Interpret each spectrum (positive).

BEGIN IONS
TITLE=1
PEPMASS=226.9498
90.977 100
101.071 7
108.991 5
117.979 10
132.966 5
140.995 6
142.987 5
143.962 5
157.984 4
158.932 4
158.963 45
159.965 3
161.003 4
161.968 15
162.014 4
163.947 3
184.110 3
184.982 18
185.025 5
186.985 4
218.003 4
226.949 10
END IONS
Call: Likely inorganic or metal-containing ion. Confidence 0.80. tR 14.2 min.

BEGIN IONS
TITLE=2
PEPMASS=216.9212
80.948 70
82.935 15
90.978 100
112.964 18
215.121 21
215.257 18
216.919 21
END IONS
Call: Reads as salt cluster ion (C2H2O4ClNa4+). A better scan would help confirm this. Confidence 0.95. tR 14.2 min.

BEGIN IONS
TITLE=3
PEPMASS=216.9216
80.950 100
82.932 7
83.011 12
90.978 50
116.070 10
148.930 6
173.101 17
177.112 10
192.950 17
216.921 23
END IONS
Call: Reads as salt cluster ion (C2H2O4ClNa4+). A better scan would help confirm this. Confidence 0.95. tR 14.3 min.

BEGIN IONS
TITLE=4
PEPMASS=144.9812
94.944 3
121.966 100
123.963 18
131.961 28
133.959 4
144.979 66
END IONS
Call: Likely inorganic or metal-containing ion. A better scan would help confirm this. Confidence 0.77. tR 14.4 min.

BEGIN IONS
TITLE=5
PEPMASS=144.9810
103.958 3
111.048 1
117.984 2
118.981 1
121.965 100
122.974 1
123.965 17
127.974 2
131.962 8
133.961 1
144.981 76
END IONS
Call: Likely inorganic or metal-containing ion. Confidence 0.80. tR 14.4 min.

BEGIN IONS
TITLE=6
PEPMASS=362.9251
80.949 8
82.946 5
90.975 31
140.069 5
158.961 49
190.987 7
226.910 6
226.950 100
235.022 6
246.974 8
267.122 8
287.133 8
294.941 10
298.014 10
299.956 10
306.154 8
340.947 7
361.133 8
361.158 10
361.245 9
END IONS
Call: Likely inorganic or metal-containing ion. Confidence 0.80. tR 14.4 min.

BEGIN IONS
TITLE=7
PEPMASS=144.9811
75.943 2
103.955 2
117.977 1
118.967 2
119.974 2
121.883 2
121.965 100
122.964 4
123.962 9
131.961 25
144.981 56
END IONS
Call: Likely inorganic or metal-containing ion. Confidence 0.80. tR 14.4 min.

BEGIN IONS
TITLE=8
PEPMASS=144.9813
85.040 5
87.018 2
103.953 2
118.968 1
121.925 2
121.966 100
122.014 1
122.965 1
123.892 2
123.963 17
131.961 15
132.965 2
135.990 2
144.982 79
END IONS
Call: Likely inorganic or metal-containing ion. Confidence 0.80. tR 14.4 min.

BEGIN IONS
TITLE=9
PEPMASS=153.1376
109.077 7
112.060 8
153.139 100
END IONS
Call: Best ion formula, uncertain: C9H17N2+. A better scan would help confirm this. tR 14.5 min.

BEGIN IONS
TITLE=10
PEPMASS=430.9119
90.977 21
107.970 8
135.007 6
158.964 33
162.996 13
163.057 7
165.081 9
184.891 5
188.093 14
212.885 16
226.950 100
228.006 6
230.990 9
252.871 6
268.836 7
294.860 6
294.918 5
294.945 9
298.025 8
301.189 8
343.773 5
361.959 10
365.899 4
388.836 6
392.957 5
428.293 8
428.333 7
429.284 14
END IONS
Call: Likely inorganic or metal-containing ion. A better scan would help confirm this. Confidence 0.75. tR 14.5 min.

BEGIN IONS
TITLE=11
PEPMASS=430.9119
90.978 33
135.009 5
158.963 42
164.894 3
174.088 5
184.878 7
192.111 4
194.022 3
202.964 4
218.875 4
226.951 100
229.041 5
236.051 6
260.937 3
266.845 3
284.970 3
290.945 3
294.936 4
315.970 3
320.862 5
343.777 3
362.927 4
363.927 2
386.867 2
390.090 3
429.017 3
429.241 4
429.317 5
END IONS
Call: Likely inorganic or metal-containing ion. Confidence 0.80. tR 14.5 min.

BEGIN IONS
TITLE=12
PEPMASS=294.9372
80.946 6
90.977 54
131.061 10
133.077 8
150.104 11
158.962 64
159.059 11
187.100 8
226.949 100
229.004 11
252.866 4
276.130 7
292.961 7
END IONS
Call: Reads as salt cluster ion (C4O4F6Na3+). Confidence 0.97. tR 14.5 min.

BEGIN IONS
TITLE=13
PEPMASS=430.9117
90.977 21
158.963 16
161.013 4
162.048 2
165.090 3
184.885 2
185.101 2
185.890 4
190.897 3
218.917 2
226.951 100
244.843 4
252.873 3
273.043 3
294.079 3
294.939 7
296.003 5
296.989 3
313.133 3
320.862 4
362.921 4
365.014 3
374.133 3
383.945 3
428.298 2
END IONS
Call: Likely inorganic or metal-containing ion. Confidence 0.80. tR 14.5 min.

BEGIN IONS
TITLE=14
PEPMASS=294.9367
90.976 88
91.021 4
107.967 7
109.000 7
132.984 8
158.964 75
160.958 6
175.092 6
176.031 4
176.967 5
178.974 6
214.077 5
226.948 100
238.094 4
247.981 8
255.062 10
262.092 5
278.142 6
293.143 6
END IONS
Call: Likely inorganic or metal-containing ion. Confidence 0.80. tR 14.5 min.

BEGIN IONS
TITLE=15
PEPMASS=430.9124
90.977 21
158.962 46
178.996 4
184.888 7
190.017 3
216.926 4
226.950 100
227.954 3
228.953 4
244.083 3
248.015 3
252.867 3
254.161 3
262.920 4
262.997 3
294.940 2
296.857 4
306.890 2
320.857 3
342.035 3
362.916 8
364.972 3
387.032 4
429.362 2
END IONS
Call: Likely inorganic or metal-containing ion. Confidence 0.80. tR 14.5 min.

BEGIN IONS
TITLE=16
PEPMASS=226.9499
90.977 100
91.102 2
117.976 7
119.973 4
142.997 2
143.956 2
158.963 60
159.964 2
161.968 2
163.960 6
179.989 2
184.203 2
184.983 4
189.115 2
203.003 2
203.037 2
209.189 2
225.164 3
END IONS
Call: Reads as salt cluster ion (C3H3O6Na4+). A better scan would help confirm this. Confidence 0.95. tR 14.5 min.

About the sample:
Acquired on: maXis
Study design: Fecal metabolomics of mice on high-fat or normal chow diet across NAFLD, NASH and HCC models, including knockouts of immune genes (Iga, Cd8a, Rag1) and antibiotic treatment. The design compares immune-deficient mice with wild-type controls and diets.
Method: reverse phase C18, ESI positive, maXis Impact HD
Run type: blank
Project: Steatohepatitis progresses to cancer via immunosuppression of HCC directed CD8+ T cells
